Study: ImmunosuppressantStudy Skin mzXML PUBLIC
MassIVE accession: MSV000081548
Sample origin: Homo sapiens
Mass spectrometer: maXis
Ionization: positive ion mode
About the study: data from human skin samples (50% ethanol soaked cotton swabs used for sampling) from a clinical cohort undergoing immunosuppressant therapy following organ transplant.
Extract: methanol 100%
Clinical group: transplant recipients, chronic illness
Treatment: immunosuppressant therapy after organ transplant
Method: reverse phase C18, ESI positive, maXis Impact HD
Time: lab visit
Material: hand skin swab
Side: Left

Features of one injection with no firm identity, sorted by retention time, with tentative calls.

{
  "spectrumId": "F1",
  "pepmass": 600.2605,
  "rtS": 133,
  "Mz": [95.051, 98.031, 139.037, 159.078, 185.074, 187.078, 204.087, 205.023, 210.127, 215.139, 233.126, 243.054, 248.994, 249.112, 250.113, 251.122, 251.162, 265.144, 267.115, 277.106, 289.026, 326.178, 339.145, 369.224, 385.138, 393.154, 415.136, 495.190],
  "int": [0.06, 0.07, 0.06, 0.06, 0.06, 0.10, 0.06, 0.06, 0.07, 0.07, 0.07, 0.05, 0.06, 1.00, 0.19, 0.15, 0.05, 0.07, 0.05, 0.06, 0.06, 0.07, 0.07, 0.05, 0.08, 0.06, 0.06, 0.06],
  "assignment": ["", "", "", "", "", "", "C8H14NO5+", "", "C15H16N+", "", "", "", "", "C14H17O4+", "", "", "", "C15H21O4+", "", "C15H17O5+", "", "", "C17H23O7+", "", "", "C20H25O8+", "", ""]
}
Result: Likely Lyoniresinol 9'-glucoside, COc1cc(C2c3c(cc(OC)c(O)c3OC)CC(CO)C2COC2OC(CO)C(O)C(O)C2O)cc(OC)c1O or a close isomer (C28H38O13, [M+NH4]+). This scan alone may not settle the call. Estimated probability 0.72.
Candidates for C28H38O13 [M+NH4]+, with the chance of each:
  0.47 Lyoniresinol 9'-glucoside, COc1cc(C2c3c(cc(OC)c(O)c3OC)CC(CO)C2COC2OC(CO)C(O)C(O)C2O)cc(OC)c1O
  0.04 Lyoniresinol 9-glucoside, COc1cc(C2c3c(cc(OC)c(O)c3OC)CC(COC3OC(CO)C(O)C(O)C3O)C2CO)cc(OC)c1O
  0.03 COc1cc(C2c3cc(OC)c(OC4OC(CO)C(O)C(O)C4O)c(OC)c3CC(CO)C2CO)cc(OC)c1O
  0.46 not listed

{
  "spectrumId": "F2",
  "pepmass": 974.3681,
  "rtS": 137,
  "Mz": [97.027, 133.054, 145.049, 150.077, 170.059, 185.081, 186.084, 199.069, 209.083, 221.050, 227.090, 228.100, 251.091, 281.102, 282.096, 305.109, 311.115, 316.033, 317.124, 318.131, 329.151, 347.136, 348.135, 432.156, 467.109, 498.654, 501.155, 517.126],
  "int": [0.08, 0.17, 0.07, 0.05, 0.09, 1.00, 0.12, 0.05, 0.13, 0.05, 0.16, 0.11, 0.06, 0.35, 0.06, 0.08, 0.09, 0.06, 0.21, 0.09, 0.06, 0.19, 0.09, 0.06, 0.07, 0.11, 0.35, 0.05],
  "assignment": ["", "", "C6H9O4+", "C5H12NO4+", "C11H8NO+", "C9H13O4+", "", "", "C14H11NO+•", "", "", "C11H16O5+•", "C13H15O5+", "C14H17O6+", "C13H16NO6+", "C9H21O11+", "", "", "C14H21O8+", "", "", "C15H23O9+", "", "", "", "", "C29H25O8+", ""]
}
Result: Best ion formula, uncertain: C40H64NO26+. Estimated probability 0.51.

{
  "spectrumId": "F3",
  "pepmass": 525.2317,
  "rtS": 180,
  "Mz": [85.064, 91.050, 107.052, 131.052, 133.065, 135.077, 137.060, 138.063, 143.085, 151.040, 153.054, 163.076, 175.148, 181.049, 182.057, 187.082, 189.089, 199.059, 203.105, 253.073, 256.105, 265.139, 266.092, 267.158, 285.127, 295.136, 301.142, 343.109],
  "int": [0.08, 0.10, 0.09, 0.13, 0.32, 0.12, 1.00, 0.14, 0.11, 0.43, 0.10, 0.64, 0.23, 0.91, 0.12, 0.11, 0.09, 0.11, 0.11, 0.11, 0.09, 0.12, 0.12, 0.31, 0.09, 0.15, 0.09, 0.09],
  "assignment": ["", "", "", "", "C9H9O+", "", "C8H9O2+", "", "C11H11+", "C8H7O3+", "C8H9O3+", "C10H11O2+", "C13H19+", "C9H9O4+", "C9H10O4+•", "", "", "C9H11O5+", "", "", "", "", "C17H14O3+•", "C15H23O4+", "C21H17O+", "", "C18H21O4+", ""]
}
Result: C26H37O11+; most likely C26H36O11 as [M+H]+. No structure assigned. Estimated probability 0.76.
Candidates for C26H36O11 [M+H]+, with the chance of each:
  0.39 Secoisolariciresinol monoglucoside, COc1cc(CC(CO)C(COC2OC(CO)C(O)C(O)C2O)Cc2ccc(O)c(OC)c2)ccc1O
  0.06 COc1cc(CC(CO)C(CO)Cc2ccc(OC3OC(CO)C(O)C(O)C3O)c(OC)c2)ccc1O
  0.55 not listed

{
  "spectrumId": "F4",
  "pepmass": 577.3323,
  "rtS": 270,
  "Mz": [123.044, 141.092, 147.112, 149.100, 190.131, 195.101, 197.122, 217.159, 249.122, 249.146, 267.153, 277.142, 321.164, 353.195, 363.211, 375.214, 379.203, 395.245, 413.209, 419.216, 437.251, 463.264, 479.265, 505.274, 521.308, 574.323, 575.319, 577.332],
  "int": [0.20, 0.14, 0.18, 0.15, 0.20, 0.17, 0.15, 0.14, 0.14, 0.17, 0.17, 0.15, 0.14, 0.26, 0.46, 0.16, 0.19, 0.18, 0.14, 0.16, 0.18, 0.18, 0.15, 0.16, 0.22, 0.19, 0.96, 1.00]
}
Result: Small ions: 147.112 C6H15N2O2+, 141.092 C8H13O2+.

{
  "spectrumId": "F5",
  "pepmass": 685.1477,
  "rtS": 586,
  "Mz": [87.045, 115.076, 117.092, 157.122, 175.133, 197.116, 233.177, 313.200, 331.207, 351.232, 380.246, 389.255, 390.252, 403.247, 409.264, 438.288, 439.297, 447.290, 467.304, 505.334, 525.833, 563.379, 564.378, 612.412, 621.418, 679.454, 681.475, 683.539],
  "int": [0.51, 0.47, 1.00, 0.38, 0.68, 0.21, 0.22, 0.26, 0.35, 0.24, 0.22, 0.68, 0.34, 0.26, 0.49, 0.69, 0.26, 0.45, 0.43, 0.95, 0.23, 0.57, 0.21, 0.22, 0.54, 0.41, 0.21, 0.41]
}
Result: Small ions: 115.076 C6H11O2+, 87.045 C4H7O2+.
